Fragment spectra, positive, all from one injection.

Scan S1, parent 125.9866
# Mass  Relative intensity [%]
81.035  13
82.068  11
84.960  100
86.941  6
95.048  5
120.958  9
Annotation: Reads as inorganic or metal-containing ion. Retention time: 99 s.

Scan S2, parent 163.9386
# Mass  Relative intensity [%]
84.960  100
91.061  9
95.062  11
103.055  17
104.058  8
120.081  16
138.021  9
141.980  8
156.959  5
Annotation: No confident match or formula. Retention time: 117 s.

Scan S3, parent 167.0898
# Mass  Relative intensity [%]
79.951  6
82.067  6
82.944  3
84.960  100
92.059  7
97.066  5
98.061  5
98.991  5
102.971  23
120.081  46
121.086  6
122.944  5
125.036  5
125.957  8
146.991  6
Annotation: Tentative composition C9H12NO2+. The selected precursor is its M+1 isotope peak. Retention time: 122 s.

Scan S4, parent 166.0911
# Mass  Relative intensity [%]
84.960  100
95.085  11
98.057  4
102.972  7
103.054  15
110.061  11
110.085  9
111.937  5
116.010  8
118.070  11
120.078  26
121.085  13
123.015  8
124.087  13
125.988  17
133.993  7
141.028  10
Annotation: Unassigned. Retention time: 135 s.

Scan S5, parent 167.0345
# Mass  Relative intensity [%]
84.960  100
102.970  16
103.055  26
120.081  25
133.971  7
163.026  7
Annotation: Reads as inorganic or metal-containing ion. Retention time: 272 s.

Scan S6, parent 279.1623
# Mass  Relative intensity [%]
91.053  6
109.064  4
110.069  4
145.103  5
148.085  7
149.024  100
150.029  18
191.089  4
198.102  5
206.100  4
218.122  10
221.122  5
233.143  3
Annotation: Candidate ion formulas, none certain: C13H27O4S+ (36% of fragment height). Retention time: 392 s.

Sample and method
Acquired on: maXis
Run type: blank
Method: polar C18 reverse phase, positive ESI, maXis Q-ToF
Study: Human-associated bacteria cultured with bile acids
